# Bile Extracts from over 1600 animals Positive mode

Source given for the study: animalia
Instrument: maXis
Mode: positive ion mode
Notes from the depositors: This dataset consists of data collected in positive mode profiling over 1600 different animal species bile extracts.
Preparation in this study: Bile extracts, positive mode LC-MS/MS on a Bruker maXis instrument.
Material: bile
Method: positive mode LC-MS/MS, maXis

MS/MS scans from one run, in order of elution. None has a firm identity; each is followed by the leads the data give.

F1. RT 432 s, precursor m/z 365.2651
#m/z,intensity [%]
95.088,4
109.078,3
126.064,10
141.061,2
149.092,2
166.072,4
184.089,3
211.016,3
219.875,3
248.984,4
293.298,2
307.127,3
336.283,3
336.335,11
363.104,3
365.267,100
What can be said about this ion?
Best ion formula, uncertain: C20H38NaO4+. Another ion of the same compound would help confirm this.

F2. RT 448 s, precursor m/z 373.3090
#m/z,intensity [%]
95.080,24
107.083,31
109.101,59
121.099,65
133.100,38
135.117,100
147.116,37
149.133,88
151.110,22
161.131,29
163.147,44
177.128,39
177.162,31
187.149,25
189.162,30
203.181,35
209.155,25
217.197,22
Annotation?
Composition C25H41O2+; not identified further. This scan alone may not settle the call.

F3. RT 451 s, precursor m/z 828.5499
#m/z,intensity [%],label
146.981,100,C2H5NaO4P+
164.993,12,
184.073,58,
339.291,6,
502.326,6,
623.498,9,
625.515,10,
645.487,48,
646.490,20,
647.499,51,
648.496,21,
649.514,11,
769.482,30,
770.444,9,
770.489,13,
771.489,21,C43H73NaO8P+ (C3H7N lost)
772.480,8,
828.555,22,C46H80NNaO8P+ precursor
Which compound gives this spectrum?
Likely formula C46H80NO8P ([M+Na]+, ion C46H80NNaO8P+). Confidence 0.75.

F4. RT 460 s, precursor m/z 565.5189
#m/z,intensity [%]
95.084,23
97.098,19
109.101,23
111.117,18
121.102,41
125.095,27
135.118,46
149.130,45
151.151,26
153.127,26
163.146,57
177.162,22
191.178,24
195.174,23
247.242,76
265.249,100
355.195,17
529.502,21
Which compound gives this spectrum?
Composition C36H69O4+; not identified further. This scan alone may not settle the call.

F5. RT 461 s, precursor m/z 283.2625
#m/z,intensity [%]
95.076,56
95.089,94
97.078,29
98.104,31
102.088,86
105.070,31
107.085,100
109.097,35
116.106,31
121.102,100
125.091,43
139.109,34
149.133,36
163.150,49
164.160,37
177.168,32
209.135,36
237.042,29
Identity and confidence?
Composition C18H35O2+; not identified further. Some main peaks are unassigned, so the spectrum may be mixed.

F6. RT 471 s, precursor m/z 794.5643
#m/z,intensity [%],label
146.981,16,
184.072,100,C5H15NO4P+
185.075,7,
478.317,4,
502.322,5,
575.487,3,
597.479,5,
625.513,6,C34H74O7P+
651.533,10,
652.541,7,C39H75NO4P+
655.568,5,
721.476,9,C41H70O8P+ (C4H11N lost)
722.472,4,C40H69NO8P+ (C5H12 lost)
745.479,3,
749.503,6,
780.551,19,C44H79NO8P+ (CH2 lost)
781.554,8,
782.562,6,
Annotation?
Likely formula C45H80NO8P ([M+H]+, ion C45H81NO8P+). Confidence 0.87.

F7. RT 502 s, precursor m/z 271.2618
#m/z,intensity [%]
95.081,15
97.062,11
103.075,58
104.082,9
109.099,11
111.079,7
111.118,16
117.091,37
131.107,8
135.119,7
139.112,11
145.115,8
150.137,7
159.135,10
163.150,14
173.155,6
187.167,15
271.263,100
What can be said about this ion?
Composition C17H35O2+; not identified further. This scan alone may not settle the call.

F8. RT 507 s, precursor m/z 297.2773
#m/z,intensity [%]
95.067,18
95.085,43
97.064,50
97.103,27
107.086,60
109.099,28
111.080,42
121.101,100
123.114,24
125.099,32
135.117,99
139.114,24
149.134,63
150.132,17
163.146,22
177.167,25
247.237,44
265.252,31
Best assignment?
Best ion formula, uncertain: C19H37O2+. This scan alone may not settle the call.

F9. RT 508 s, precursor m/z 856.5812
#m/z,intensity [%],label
146.982,71,C2H5NaO4P+
164.990,6,
184.072,10,
469.263,6,
513.237,6,C27H39NaO6P+
651.530,21,
652.513,6,
652.541,8,
673.370,5,
673.515,100,
674.524,42,
675.529,22,
790.534,7,
797.365,5,
797.509,51,C45H75NaO8P+ (C3H9N lost)
798.512,28,C45H76NaO8P+•
799.529,10,
856.585,55,C48H84NNaO8P+ precursor
What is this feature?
Tentatively the lipid PC 40:6 (C48H84NO8P, [M+Na]+). Confidence 0.54.

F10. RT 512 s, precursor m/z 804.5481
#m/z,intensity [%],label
146.981,91,
164.992,6,
184.073,100,C5H15NO4P+
599.503,5,C39H67O4+
601.516,22,C39H69O4+
602.507,7,
603.536,14,
621.482,17,C34H70O7P+
622.486,7,
623.498,60,C34H72O7P+
624.506,20,
625.513,27,
745.476,13,C43H70O8P+ (C3H9N lost)
746.490,5,
747.491,37,C43H72O8P+ (C3H7N lost)
748.494,13,
749.509,21,C43H74O8P+ (C3H5N lost)
804.554,10,C46H79NO8P+ precursor
Annotation?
Best ion formula, uncertain: C46H79NO8P+. This scan alone may not settle the call. Confidence 0.69.

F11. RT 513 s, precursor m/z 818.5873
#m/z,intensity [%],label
125.001,3,
146.981,28,
164.009,2,
164.991,3,
184.073,100,C5H15NO4P+
185.076,5,
597.489,2,
613.508,3,
613.559,4,
614.546,2,
635.508,9,
636.497,4,
637.517,2,
759.388,2,
759.524,17,
760.529,9,
761.519,3,
816.591,2,
Which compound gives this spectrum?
Tentatively the lipid PC 36:2;O2 (C44H84NO10P, [M+H]+). The call may need more than this one scan. Confidence 0.55.

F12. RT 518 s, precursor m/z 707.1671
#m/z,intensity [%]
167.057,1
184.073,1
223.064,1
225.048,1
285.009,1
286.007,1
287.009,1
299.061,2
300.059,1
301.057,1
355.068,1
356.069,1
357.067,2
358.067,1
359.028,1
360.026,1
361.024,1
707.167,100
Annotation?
Likely siloxane background ion. This scan alone may not settle the call. Confidence 0.93.

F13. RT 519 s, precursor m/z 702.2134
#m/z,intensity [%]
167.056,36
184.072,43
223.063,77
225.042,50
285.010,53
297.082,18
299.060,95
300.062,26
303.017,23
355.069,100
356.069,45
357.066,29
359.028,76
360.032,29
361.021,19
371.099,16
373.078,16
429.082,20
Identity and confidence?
Likely siloxane background ion. Confidence 0.95.

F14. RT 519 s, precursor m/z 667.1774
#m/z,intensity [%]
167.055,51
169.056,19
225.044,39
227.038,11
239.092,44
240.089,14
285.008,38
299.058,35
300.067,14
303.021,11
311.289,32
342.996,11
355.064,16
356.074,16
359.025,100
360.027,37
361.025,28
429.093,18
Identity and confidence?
Likely siloxane background ion. This scan alone may not settle the call. Confidence 0.93.

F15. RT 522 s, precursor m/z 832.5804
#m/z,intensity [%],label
146.981,56,C2H5NaO4P+
164.993,4,
184.072,100,
185.075,4,
341.303,8,C21H41O3+
489.236,4,C25H39NaO6P+
627.533,15,
628.538,6,
629.541,3,
647.501,2,
649.514,86,
650.518,38,
651.526,13,
773.507,52,C43H75NaO8P+ (C3H9N lost)
774.510,25,
775.515,8,
776.533,2,
832.580,57,C46H84NNaO8P+ precursor
What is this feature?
Best ion formula, uncertain: C46H84NNaO8P+. Confidence 0.61.

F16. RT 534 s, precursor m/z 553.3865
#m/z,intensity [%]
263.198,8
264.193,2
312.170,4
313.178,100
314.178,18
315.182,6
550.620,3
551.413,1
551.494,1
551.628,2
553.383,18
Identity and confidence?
Composition C30H58NaO5S+; not identified further. Another ion of the same compound would help confirm this.

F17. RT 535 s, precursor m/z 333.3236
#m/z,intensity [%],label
108.074,1,
109.074,1,
110.094,1,
122.084,2,C7H10N2+•
123.091,20,C7H11N2+
124.079,2,
124.094,1,
134.092,1,
135.089,3,
136.097,2,
137.106,2,
149.101,2,
150.113,1,
151.119,1,
316.305,1,
318.298,5,
331.196,1,
333.323,100,C22H41N2+ precursor
What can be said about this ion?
Composition C22H41N2+; not identified further. This scan alone may not settle the call. Confidence 0.96.

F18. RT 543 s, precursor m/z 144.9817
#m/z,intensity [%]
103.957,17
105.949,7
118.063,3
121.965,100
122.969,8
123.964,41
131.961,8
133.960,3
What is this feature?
Likely inorganic or metal-containing ion. Confidence 0.80.

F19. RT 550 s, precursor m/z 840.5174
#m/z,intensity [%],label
146.980,31,C3HNO6+•
164.991,7,
184.072,100,C5H15NO4P+
185.073,8,
577.523,7,
578.529,5,C40H68NO+
599.505,16,
600.510,9,
661.561,5,
723.496,29,
724.505,10,C44H71NO5P+
780.549,5,
782.572,34,
783.568,19,
784.564,7,
785.538,8,
837.210,15,
838.189,16,
Which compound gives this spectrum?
Tentatively the lipid PC 40:10;O2 (C48H76NO10P, [M+H-H2O]+). Confidence 0.54.

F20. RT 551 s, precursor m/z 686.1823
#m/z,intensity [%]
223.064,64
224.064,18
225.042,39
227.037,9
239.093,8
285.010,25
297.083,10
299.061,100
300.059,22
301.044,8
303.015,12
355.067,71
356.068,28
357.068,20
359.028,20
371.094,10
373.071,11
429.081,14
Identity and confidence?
Likely siloxane background ion. Confidence 0.95.

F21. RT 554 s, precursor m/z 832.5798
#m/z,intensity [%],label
146.981,92,C2H5NaO4P+
167.054,7,
184.073,100,
185.077,6,
239.096,12,
299.061,15,
341.303,16,C21H41O3+
355.069,12,
489.228,6,
627.528,19,
628.536,9,C35H76NNaO4P+
649.514,99,
650.519,43,
651.515,13,
773.510,39,C43H75NaO8P+ (C3H9N lost)
774.505,21,C42H74NNaO8P+ (C4H10 lost)
775.508,7,
832.581,41,C46H84NNaO8P+ precursor
What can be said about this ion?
Best ion formula, uncertain: C46H84NNaO8P+. Confidence 0.61.

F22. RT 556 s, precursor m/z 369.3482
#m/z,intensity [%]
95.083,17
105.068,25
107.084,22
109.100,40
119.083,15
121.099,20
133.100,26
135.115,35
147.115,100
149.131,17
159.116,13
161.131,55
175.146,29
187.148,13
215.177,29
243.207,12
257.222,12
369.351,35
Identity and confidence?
Best ion formula, uncertain: C27H45+. This scan alone may not settle the call. Some main peaks are unassigned, so the spectrum may be mixed.

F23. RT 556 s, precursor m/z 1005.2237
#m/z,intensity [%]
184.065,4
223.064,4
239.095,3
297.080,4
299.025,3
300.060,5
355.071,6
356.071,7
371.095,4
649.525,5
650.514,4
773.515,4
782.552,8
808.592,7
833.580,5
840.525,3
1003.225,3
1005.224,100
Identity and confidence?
Likely siloxane background ion. This scan alone may not settle the call. Confidence 0.93.

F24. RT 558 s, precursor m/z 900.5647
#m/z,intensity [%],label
146.982,94,C2H5NaO4P+
164.995,10,
599.499,16,
627.539,14,
628.553,10,
649.432,13,
649.518,65,
650.517,34,
651.527,11,
723.505,12,
773.505,59,
774.511,14,
782.505,9,C44H74NNaO7P+
782.568,27,
783.568,17,
832.583,100,
833.593,61,
834.585,27,
Which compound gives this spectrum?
Best ion formula, uncertain: C49H84NNaO10P+. Another ion of the same compound would help confirm this. Confidence 0.57.

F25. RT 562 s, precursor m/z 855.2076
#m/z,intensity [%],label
146.979,1,
223.065,1,
225.045,1,
299.059,3,C9H15O11+
300.060,1,C14H13NaO6+•
301.061,1,
355.070,4,
356.070,3,C13H17NaO10+•
357.067,3,
359.027,2,
360.026,1,
361.029,1,
371.101,1,
373.091,1,C19H17O8+
430.092,1,
431.088,1,
783.566,1,
855.208,100,C42H40NaO18+ precursor
Annotation?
Best ion formula, uncertain: C42H40NaO18+. This scan alone may not settle the call. Confidence 0.70.
